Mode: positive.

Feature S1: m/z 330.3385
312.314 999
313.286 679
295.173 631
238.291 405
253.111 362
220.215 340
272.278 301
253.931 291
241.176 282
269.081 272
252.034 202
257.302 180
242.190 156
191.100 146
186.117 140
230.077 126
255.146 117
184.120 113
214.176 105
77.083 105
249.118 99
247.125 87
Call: Best ion formula, uncertain: C20H44NO2+. Much of the strong signal is not assigned to this ion. Retention 287 s.

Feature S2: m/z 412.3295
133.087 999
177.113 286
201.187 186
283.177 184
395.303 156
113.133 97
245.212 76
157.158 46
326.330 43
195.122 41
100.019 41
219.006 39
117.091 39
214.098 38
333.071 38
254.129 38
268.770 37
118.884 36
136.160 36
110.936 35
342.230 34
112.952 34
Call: Losses from the precursor: NH3 to 395.303. [M+NH4]+ of C20H42O7; best candidate, uncertain: CCCCCCCCOCCOCCOCCOCCOCCOCCO. Likely class: Organooxygen compounds. Retention 291 s.
Ranked candidates for C20H42O7 [M+NH4]+: CCCCCCCCOCCOCCOCCOCCOCCOCCO 0.53; none of these 0.47

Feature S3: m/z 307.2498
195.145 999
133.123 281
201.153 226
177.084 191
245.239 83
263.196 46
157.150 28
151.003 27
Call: Ion formula C16H35O5+; adduct and structure open. A better scan would help confirm this. Much of the strong signal is not assigned to this ion. Retention 294 s.

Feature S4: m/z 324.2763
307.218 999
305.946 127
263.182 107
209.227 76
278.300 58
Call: Best ion formula, uncertain: C16H38NO5+. This ion alone may not settle the call. Much of the strong signal is not assigned to this ion. Retention 297 s.

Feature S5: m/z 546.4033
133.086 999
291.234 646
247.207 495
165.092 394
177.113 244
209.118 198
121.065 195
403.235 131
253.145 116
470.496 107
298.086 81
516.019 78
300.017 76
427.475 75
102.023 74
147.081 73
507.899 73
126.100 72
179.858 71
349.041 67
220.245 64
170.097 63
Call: [M+NH4]+ of C29H52O8; a weak lead is CCCCCCCCCc1ccc(OCCOCCOCCOCCOCCOCCOCCO)cc1 or something close to it. Retention 298 s.
Ranked candidates for C29H52O8 [M+NH4]+: CCCCCCCCCc1ccc(OCCOCCOCCOCCOCCOCCOCCO)cc1 0.21; CCCCCCC(C)(C)c1ccc(OCCOCCOCCOCCOCCOCCOCCO)cc1 0.17; none of these 0.62

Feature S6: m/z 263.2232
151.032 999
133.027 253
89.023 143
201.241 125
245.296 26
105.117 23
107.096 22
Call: Ion formula C14H31O4+; adduct and structure open. A better scan would help confirm this. Much of the strong signal is not assigned to this ion. Retention 304 s.

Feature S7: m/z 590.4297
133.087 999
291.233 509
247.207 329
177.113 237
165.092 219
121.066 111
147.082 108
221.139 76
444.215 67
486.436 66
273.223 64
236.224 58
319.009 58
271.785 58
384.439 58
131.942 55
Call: [M+NH4]+ of C31H56O9; a weak lead is CCCCCCCCCc1ccc(OCCOCCOCCOCCOCCOCCOCCOCCO)cc1 or something close to it. Retention 307 s.
Ranked candidates for C31H56O9 [M+NH4]+: CCCCCCCCCc1ccc(OCCOCCOCCOCCOCCOCCOCCOCCO)cc1 0.29; CCC(C)CCC(CC)c1ccc(OCCOCCOCCOCCOCCOCCOCCOCCO)cc1 0.04; CCCCCCC(C)(C)c1ccc(OCCOCCOCCOCCOCCOCCOCCOCCO)cc1 0.04; CCCCC(CCCC)c1ccc(OCCOCCOCCOCCOCCOCCOCCOCCO)cc1 0.03; none of these 0.60

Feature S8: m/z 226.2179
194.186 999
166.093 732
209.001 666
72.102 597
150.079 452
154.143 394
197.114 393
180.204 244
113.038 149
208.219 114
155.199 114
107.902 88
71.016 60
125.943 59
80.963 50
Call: Best ion formula, uncertain: C14H28NO+. A better scan would help confirm this. Much of the strong signal is not assigned to this ion. Retention 308 s.

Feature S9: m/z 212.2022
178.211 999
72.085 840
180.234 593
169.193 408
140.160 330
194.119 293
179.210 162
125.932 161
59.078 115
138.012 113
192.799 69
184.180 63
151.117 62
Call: Best ion formula, uncertain: C13H26NO+. A better scan would help confirm this. Much of the strong signal is not assigned to this ion. Retention 308 s.

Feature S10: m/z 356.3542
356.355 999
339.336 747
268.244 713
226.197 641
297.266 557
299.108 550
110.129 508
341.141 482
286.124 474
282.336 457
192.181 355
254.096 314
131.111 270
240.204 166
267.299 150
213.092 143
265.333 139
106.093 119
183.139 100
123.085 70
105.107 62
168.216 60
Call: Best ion formula, uncertain: C22H46NO2+. Much of the strong signal is not assigned to this ion. Retention 312 s.

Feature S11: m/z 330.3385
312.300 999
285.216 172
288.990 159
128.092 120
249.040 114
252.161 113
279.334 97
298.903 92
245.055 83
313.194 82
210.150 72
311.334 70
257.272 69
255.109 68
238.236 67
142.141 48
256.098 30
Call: Best ion formula, uncertain: C20H44NO2+. A better scan would help confirm this. Retention 313 s.

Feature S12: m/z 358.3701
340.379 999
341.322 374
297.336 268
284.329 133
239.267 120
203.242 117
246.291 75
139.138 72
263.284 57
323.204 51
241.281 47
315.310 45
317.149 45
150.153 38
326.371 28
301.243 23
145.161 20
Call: Best ion formula, uncertain: C22H48NO2+. A better scan would help confirm this. Much of the strong signal is not assigned to this ion. Retention 318 s.

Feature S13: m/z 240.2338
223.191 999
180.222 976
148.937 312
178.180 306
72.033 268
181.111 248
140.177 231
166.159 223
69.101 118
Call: Best ion formula, uncertain: C15H30NO+. A better scan would help confirm this. Much of the strong signal is not assigned to this ion. Retention 320 s.

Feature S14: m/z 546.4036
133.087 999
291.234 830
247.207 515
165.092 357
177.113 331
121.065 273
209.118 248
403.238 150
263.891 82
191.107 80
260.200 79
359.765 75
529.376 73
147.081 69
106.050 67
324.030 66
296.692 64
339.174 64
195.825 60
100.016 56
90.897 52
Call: [M+NH4]+ of C29H52O8; a weak lead is CCCCCCCCCc1ccc(OCCOCCOCCOCCOCCOCCOCCO)cc1 or something close to it. Retention 320 s.
Ranked candidates for C29H52O8 [M+NH4]+: CCCCCCCCCc1ccc(OCCOCCOCCOCCOCCOCCOCCO)cc1 0.21; CCCCCCC(C)(C)c1ccc(OCCOCCOCCOCCOCCOCCOCCO)cc1 0.17; none of these 0.62

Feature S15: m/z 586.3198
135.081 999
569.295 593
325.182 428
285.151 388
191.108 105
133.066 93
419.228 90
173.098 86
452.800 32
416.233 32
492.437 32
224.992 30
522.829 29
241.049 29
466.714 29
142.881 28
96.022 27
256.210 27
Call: Losses from the precursor: NH3 to 569.295. [M+NH4]+ of C36H40O6; a weak lead is CC(C)(c1ccc(O)cc1)c1ccc(OCC(O)COc2ccc(C(C)(C)c3ccc(OCC4CO4)cc3)cc2)cc1 or something close to it. Retention 321 s.
Ranked candidates for C36H40O6 [M+NH4]+: CC(C)(c1ccc(O)cc1)c1ccc(OCC(O)COc2ccc(C(C)(C)c3ccc(OCC4CO4)cc3)cc2)cc1 0.39; CC1(C)c2ccc(cc2)OCC(O)COc2ccc(cc2)C(C)(C)c2ccc(cc2)OCC(O)COc2ccc1cc2 0.32; none of these 0.29

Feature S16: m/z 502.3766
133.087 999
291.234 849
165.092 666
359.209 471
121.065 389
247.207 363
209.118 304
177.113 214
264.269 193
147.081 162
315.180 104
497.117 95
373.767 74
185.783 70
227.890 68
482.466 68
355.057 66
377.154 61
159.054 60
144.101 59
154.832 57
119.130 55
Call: [M+NH4]+ of C27H48O7; a weak lead is CCCCCCCCCc1ccc(OCCOCCOCCOCCOCCOCCO)cc1 or something close to it. Likely class: Benzene and substituted derivatives. Retention 325 s.
Ranked candidates for C27H48O7 [M+NH4]+: CCCCCCCCCc1ccc(OCCOCCOCCOCCOCCOCCO)cc1 0.37; CCCCCCC(C)(C)c1ccc(OCCOCCOCCOCCOCCOCCO)cc1 0.29; CCC(C)CCC(CC)c1ccc(OCCOCCOCCOCCOCCOCCO)cc1 0.04; none of these 0.30

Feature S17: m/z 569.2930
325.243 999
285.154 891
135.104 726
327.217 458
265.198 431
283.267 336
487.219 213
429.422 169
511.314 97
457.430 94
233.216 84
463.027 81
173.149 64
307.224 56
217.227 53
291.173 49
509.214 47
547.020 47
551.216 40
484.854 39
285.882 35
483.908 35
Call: Best ion formula, uncertain: C36H41O6+. A better scan would help confirm this. Much of the strong signal is not assigned to this ion. Retention 327 s.

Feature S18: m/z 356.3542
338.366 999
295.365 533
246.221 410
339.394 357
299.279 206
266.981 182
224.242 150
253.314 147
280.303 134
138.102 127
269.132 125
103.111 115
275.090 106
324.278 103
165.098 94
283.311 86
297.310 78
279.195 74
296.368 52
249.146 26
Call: Best ion formula, uncertain: C22H46NO2+. Much of the strong signal is not assigned to this ion. Retention 333 s.

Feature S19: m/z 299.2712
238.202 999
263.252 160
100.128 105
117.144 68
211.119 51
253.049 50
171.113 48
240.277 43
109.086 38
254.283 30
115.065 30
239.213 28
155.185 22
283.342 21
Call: Ion formula C17H35N2O2+; adduct and structure open. A better scan would help confirm this. Retention 336 s.

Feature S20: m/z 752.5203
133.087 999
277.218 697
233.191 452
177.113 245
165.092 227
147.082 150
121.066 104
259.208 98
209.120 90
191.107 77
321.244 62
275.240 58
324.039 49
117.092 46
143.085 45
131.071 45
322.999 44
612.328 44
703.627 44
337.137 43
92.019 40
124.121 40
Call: [M+NH4]+ of C38H70O13; a weak lead is CC(C)(C)CC(C)(C)c1ccc(OCCOCCOCCOCCOCCOCCOCCOCCOCCOCCOCCOCCO)cc1 or something close to it. Retention 338 s.
Ranked candidates for C38H70O13 [M+NH4]+: CC(C)(C)CC(C)(C)c1ccc(OCCOCCOCCOCCOCCOCCOCCOCCOCCOCCOCCOCCO)cc1 0.42; CCCCCCCCc1ccc(OCCOCCOCCOCCOCCOCCOCCOCCOCCOCCOCCOCCO)cc1 0.17; none of these 0.41

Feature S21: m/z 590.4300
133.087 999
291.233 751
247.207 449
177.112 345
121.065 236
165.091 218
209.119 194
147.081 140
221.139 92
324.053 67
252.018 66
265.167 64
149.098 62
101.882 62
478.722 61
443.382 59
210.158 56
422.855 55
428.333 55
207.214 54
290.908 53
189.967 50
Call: [M+NH4]+ of C31H56O9; a weak lead is CCCCCCCCCc1ccc(OCCOCCOCCOCCOCCOCCOCCOCCO)cc1 or something close to it. Retention 339 s.
Ranked candidates for C31H56O9 [M+NH4]+: CCCCCCCCCc1ccc(OCCOCCOCCOCCOCCOCCOCCOCCO)cc1 0.29; CCC(C)CCC(CC)c1ccc(OCCOCCOCCOCCOCCOCCOCCOCCO)cc1 0.04; CCCCCCC(C)(C)c1ccc(OCCOCCOCCOCCOCCOCCOCCOCCO)cc1 0.04; CCCCC(CCCC)c1ccc(OCCOCCOCCOCCOCCOCCOCCOCCO)cc1 0.03; none of these 0.60

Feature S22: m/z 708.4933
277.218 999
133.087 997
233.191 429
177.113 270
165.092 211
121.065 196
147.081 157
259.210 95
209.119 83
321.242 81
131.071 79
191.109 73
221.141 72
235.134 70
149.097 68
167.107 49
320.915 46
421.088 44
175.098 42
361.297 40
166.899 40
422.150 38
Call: Ion C36H70NO12+, likely [M+NH4]+ of C36H66O12; structure open. Retention 341 s.
Ranked candidates for C36H66O12 [M+NH4]+: Octoxynol-11, CC(C)(C)CC(C)(C)c1ccc(OCCOCCOCCOCCOCCOCCOCCOCCOCCOCCOCCO)cc1 0.44; CCCCCCCCc1ccc(OCCOCCOCCOCCOCCOCCOCCOCCOCCOCCOCCO)cc1 0.20; none of these 0.36

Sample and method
Organism or sample type: Homo sapiens
Instrument: LTQ Orbitrap Velos
Sample metadata: strain: HEK293T; time: 48 h; material: cells
Project: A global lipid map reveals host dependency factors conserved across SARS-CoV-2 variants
